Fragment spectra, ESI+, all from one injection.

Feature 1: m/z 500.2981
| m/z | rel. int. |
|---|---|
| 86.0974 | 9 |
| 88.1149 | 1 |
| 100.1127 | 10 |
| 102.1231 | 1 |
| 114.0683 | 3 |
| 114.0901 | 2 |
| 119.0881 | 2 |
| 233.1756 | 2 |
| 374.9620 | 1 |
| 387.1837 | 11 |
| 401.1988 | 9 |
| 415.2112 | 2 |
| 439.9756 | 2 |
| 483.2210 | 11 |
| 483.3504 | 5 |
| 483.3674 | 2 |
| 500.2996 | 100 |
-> Fragments with one fitting formula: 100.1127 C6H14N+, 86.0974 C5H12N+. Possible markers: 86.0974 (leucine or isoleucine immonium). It comes off at 40 s.

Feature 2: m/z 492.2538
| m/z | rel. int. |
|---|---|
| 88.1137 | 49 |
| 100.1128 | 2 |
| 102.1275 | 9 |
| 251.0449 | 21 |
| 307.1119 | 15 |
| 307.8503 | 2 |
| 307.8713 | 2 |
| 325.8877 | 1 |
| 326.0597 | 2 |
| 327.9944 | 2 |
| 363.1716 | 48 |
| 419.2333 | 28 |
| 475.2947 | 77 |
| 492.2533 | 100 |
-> Fragments with one fitting formula: 102.1275 C6H16N+, 88.1137 C5H14N+. It comes off at 46 s.

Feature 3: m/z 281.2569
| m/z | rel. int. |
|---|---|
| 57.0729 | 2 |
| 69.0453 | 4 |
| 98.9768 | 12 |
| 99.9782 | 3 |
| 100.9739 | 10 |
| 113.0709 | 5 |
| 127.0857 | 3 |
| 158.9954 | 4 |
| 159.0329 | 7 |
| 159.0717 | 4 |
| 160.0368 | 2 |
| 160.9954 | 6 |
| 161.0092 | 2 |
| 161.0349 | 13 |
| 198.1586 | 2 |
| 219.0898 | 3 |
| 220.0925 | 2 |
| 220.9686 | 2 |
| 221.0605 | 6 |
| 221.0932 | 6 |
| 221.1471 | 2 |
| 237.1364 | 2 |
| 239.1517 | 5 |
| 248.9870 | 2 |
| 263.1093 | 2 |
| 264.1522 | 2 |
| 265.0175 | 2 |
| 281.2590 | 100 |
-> Fragments with one fitting formula: 69.0453 C3H5N2+. It comes off at 51 s.

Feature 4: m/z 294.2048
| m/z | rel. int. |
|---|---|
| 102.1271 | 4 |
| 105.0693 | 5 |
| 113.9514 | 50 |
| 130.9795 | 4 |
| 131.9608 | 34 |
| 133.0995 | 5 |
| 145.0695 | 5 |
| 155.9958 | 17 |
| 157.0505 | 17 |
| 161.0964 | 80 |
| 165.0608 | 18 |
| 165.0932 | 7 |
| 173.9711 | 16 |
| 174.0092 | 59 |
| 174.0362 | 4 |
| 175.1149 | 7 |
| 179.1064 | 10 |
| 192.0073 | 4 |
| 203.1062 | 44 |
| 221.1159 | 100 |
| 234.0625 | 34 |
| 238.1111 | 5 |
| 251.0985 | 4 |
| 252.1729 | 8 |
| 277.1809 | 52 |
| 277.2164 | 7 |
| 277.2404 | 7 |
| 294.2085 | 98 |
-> Ion formula C17H28NO3+; adduct and structure open. This scan alone may not settle the call. It comes off at 55 s.

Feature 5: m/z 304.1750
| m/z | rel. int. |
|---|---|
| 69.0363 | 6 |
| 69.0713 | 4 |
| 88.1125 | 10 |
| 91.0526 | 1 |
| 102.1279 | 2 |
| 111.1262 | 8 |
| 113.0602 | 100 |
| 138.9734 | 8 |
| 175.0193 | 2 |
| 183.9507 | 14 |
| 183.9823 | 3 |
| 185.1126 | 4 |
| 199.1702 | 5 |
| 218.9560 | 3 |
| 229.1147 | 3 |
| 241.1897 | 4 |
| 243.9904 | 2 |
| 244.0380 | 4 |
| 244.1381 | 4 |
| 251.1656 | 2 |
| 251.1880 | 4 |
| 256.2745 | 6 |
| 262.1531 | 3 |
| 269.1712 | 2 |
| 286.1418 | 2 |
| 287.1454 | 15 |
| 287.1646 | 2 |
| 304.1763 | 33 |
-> Fragments with one fitting formula: 88.1125 C5H14N+. Candidate ion formulas, none certain: C14H26NO6+ (score 0.20, explains 35%). It comes off at 56 s.

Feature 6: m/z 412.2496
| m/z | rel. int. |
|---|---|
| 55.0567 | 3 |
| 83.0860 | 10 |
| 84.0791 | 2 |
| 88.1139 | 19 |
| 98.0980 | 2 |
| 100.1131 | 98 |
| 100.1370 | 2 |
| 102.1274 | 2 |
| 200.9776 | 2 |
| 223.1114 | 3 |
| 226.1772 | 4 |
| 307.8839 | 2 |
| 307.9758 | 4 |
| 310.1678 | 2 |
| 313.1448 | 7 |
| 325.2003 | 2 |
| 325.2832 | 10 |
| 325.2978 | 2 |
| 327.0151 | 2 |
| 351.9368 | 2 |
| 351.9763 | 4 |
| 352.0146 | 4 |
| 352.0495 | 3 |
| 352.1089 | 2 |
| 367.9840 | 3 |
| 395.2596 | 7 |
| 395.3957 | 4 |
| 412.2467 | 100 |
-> Fragments with one fitting formula: 100.1131 C6H14N+, 88.1139 C5H14N+, 83.0860 C6H11+. Candidate ion formulas, none certain: C22H38NO4S+ (score 0.28, explains 50%). It comes off at 64 s.

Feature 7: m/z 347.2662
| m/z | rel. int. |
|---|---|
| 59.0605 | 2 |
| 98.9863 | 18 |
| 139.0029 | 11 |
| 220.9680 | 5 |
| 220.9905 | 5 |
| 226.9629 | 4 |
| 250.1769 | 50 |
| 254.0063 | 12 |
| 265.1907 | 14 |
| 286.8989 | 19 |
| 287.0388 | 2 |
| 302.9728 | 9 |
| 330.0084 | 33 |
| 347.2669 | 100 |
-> Ion formula C19H36N2NaO2+; adduct and structure open. This ion alone may not settle the call. It comes off at 66 s.

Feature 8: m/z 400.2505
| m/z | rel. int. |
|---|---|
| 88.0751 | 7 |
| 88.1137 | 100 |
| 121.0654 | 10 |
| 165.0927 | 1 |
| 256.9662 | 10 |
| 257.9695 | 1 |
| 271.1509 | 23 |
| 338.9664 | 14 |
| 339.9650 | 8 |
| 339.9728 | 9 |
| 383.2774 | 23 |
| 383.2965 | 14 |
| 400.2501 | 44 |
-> Fragments with one fitting formula: 88.1137 C5H14N+, 88.0751 C4H10NO+. Candidate ion formulas, none certain: C21H38NO4S+ (score 0.23, explains 49%); C24H34NO4+ (score 0.08, explains 49%). It comes off at 66 s.

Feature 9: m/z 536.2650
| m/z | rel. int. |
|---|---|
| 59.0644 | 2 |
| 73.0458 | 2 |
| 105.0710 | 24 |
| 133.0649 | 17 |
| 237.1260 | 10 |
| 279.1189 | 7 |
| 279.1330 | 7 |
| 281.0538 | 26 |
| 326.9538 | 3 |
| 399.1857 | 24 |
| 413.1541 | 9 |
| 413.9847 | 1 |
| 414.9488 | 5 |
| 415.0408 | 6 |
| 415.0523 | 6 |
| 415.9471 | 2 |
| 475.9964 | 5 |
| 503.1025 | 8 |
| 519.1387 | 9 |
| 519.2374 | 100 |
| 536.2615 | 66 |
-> Precursor loses NH3 to 519.2374. Candidate ion formulas, none certain: C24H42NO12+ (score 0.19, explains 64%). It comes off at 66 s.

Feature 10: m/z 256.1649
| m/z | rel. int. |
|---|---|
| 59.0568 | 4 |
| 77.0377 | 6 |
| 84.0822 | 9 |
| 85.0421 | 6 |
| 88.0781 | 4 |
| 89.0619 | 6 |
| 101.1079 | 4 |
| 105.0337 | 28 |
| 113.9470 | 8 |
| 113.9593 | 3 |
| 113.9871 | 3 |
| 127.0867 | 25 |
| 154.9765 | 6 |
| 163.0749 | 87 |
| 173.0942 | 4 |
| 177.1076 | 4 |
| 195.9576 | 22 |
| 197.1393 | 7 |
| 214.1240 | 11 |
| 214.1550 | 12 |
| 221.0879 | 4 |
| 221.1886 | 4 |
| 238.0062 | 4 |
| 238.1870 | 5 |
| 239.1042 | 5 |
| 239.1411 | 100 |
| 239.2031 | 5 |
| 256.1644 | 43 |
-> Ion formula probably C12H22N3O3+. It comes off at 76 s.
Annotated peaks: 77.0377: C6H5+; 84.0822: C5H10N+; 105.0337: C7H5O+; 127.0867: C6H11N2O+; 163.0749: C10H11O2+ (loss of C2H11N3O); 214.1550: C10H20N3O2+ (loss of C2H2O); 239.1411: C12H19N2O3+ (loss of NH3); 256.1644: C12H22N3O3+ precursor

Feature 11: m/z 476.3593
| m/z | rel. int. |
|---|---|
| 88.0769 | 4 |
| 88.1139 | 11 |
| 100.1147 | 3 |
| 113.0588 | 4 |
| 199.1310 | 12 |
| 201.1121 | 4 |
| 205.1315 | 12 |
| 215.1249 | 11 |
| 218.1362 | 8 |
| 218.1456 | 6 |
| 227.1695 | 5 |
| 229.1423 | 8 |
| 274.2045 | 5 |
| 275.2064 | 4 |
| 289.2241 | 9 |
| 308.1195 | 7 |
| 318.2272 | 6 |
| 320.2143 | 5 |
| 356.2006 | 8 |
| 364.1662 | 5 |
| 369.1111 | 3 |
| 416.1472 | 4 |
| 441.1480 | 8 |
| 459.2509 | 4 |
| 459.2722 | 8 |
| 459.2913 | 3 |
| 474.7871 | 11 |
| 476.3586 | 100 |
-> Ion formula probably C23H51NNaO7+. This ion alone may not settle the call. It comes off at 77 s.

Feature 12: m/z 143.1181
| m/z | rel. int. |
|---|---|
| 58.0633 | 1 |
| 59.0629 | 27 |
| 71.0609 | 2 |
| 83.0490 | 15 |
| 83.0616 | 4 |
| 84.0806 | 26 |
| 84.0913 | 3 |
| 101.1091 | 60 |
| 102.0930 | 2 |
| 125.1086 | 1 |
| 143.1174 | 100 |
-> Likely formula C7H14N2O ([M+H]+, ion C7H15N2O+). It comes off at 78 s.
Annotated peaks: 83.0490: C5H7O+ (loss of C2H8N2); 83.0616: C4H7N2+ (loss of C3H8O); 84.0806: C5H10N+ (loss of C2H5NO); 101.1091: C5H13N2+ (loss of C2H2O); 143.1174: C7H15N2O+ precursor

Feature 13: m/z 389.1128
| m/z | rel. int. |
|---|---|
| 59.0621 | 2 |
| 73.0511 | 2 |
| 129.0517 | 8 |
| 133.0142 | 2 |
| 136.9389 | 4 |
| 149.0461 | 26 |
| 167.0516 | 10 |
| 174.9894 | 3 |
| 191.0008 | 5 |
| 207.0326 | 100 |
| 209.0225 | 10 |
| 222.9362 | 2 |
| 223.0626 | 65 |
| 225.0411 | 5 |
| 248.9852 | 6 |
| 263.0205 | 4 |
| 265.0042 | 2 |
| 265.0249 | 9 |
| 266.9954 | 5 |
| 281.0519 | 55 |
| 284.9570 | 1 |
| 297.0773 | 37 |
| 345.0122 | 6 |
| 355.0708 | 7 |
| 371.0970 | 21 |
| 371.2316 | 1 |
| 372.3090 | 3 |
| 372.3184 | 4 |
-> Reads as siloxane background ion. It comes off at 79 s.

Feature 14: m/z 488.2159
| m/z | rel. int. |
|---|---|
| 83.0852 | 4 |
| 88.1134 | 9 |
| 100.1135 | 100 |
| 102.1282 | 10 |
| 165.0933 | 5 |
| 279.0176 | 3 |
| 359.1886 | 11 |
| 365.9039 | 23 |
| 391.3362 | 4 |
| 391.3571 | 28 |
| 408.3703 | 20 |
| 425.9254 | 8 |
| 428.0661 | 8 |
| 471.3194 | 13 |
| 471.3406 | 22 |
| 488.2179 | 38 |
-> Fragments with one fitting formula: 102.1282 C6H16N+, 100.1135 C6H14N+, 88.1134 C5H14N+. It comes off at 79 s.

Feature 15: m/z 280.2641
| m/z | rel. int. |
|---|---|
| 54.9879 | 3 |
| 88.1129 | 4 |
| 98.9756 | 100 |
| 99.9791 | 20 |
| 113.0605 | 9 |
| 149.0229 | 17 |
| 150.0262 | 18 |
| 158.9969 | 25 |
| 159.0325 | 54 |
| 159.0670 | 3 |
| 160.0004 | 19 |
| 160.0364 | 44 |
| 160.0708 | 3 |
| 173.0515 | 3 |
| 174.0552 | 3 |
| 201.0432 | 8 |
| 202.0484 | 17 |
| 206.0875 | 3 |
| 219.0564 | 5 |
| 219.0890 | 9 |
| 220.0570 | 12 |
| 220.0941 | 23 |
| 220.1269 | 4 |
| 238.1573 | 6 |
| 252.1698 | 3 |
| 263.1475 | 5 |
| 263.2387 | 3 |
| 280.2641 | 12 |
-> Ion formula probably C18H34NO+. This ion alone may not settle the call. Some main peaks are unassigned, so the spectrum may be mixed. It comes off at 81 s.

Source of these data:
Species: Rattus norvegicus
Method: RP LC-QTOF
Material: lipid standards
Study: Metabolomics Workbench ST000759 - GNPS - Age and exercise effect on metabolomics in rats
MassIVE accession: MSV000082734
